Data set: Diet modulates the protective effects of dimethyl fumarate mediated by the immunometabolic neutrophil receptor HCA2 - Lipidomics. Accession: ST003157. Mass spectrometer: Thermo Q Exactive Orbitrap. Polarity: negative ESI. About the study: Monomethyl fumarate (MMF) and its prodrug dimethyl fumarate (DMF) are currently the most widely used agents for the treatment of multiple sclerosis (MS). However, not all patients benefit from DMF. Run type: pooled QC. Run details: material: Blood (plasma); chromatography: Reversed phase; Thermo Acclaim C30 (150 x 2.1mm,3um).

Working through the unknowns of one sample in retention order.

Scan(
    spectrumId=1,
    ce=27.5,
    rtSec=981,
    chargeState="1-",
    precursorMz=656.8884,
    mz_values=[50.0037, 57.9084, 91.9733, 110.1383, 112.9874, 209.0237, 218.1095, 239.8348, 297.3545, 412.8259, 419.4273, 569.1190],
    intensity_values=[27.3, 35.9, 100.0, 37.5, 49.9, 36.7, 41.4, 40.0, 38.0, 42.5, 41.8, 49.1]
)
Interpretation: Likely inorganic or metal-containing ion. A better scan would help confirm this. Estimated probability 0.78.

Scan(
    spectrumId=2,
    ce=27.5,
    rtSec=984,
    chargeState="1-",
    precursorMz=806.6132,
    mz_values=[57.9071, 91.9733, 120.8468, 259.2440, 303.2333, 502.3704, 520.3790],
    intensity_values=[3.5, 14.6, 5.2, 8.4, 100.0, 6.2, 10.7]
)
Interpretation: C47H85NO7P-; most likely C47H86NO7P as [M-H]-. No structure assigned. Estimated probability 0.83.
Assigned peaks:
520.3790 = C27H55NO6P-
502.3704 = C27H53NO5P-
303.2333 = C20H31O2-
259.2440 = C19H31-

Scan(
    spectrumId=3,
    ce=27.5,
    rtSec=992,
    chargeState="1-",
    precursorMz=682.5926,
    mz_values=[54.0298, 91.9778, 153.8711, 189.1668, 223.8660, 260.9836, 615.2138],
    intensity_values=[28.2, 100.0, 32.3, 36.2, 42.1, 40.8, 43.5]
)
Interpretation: Likely inorganic or metal-containing ion. Estimated probability 0.65.

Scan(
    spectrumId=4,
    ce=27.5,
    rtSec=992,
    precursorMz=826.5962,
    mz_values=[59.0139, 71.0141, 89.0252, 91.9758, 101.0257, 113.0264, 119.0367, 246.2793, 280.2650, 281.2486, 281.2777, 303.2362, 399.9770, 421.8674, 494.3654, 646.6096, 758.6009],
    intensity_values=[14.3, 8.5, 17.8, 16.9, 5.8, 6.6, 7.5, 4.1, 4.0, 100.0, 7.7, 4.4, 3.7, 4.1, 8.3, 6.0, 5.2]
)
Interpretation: Tentatively the lipid PE O-38:1 (C43H86NO7P, [M-H+HCOONa]-). Another ion of the same compound would help confirm this. Estimated probability 0.56. The spectrum may be mixed.
Assigned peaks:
494.3654 = C25H53NO6P-
303.2362 = C20H31O2-
119.0367 = C4H7O4-
101.0257 = C4H5O3-
89.0252 = C3H5O3-
71.0141 = C3H3O2-
59.0139 = C2H3O2-

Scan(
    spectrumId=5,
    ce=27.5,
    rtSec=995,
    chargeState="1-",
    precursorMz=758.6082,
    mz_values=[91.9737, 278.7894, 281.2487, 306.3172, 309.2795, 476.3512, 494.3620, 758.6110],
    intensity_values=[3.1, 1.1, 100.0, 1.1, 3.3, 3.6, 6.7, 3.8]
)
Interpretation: C43H85NO7P-; most likely C43H86NO7P as [M-H]-. No structure assigned. Class: Glycerophospholipids. Estimated probability 0.99.
Assigned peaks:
758.6110 = precursor
494.3620 = C25H53NO6P-
281.2487 = C18H33O2-

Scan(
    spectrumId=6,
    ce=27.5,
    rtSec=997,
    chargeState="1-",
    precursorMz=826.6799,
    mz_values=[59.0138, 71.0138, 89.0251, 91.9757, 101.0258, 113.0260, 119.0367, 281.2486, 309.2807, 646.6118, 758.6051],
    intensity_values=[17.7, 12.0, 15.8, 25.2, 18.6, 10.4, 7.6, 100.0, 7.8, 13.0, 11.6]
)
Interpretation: Tentative composition C48H92NO9-. Another ion of the same compound would help confirm this. Estimated probability 0.68.
Assigned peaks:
646.6118 = C42H80NO3-
309.2807 = C20H37O2-
281.2486 = C18H33O2-
119.0367 = C4H7O4-
113.0260 = C5H5O3-
101.0258 = C4H5O3-
89.0251 = C3H5O3-
71.0138 = C3H3O2-
59.0138 = C2H3O2-

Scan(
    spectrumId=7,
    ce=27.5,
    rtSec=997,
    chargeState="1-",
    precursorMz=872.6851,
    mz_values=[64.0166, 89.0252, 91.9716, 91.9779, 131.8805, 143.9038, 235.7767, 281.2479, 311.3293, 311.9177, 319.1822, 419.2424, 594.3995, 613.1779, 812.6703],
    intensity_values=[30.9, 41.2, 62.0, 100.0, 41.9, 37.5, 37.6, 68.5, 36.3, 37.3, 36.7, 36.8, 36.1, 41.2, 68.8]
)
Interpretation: Tentative composition C49H94NO11-. Much of the strong signal is not assigned to this ion.

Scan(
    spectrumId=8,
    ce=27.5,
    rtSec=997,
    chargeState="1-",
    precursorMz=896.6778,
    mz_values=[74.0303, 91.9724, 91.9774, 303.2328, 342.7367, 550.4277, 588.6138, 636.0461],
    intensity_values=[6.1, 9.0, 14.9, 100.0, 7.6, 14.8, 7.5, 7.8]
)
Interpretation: Tentatively the lipid PC O-42:4 (C50H94NO7P, [M+HCOO]-). A better scan would help confirm this. Estimated probability 0.67.
Assigned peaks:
588.6138 = C40H78NO-
550.4277 = C29H61NO6P-
303.2328 = C20H31O2-

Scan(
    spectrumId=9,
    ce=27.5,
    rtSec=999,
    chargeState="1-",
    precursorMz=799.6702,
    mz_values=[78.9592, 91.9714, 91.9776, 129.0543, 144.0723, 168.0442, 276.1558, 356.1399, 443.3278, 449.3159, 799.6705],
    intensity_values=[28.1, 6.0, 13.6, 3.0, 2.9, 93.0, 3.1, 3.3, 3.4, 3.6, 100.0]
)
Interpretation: C46H92N2O6P-; most likely C46H93N2O6P as [M-H]-. No structure assigned. Estimated probability 0.82.
Assigned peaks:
799.6705 = precursor
168.0442 = C4H11NO4P-
78.9592 = O3P-

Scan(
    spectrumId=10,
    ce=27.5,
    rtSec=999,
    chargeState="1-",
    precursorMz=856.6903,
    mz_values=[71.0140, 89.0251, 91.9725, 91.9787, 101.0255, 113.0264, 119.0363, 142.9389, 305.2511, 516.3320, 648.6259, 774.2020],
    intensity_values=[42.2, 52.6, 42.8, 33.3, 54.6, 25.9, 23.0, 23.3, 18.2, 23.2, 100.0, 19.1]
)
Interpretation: Tentative composition C49H94NO10-. A better scan would help confirm this. Estimated probability 0.70.
Assigned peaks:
305.2511 = C20H33O2-
119.0363 = C4H7O4-
101.0255 = C4H5O3-
89.0251 = C3H5O3-
71.0140 = C3H3O2-

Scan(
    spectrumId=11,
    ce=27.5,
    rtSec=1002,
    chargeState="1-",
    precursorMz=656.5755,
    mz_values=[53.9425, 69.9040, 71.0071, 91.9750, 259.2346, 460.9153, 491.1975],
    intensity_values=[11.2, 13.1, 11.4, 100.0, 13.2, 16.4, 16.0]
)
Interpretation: Likely inorganic or metal-containing ion. Estimated probability 0.65.

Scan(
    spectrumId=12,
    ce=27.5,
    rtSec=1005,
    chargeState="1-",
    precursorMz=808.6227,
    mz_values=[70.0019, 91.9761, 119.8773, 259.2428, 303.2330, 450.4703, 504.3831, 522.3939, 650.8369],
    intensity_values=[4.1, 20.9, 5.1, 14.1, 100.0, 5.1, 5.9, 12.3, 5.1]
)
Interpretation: Tentatively the lipid PE O-42:4 (C47H88NO7P, [M-H]-). Estimated probability 0.51.
Assigned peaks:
522.3939 = C27H57NO6P-
504.3831 = C27H55NO5P-
450.4703 = C30H60NO-
303.2330 = C20H31O2-
259.2428 = C19H31-

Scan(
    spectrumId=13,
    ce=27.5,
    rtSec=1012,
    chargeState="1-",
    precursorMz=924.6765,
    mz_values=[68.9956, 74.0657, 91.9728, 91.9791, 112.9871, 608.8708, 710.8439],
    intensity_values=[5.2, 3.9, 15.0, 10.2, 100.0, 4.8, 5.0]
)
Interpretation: Tentatively the lipid HexCer 43:1;O4 (C49H95NO10, [M-H+HCOONa]-). Another ion of the same compound would help confirm this. Estimated probability 0.66.
Assigned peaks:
68.9956 = CH2NaO2-

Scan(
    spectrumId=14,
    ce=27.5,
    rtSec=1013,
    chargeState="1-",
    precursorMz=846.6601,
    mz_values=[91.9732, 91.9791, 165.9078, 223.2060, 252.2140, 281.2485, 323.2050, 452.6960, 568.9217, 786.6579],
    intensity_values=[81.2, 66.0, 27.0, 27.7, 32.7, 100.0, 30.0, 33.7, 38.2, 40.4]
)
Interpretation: Tentative composition C47H93NO9P-. Much of the strong signal is not assigned to this ion.

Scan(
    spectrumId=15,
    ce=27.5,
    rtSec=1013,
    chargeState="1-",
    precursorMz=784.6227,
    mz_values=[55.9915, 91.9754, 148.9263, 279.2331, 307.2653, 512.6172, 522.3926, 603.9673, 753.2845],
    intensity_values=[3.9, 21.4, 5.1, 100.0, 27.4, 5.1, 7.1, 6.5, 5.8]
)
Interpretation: Probably PE O-40:2, C45H88NO7P, as [M-H]-. Estimated probability 0.82.
Assigned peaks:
522.3926 = C27H57NO6P-
307.2653 = C20H35O2-
279.2331 = C18H31O2-
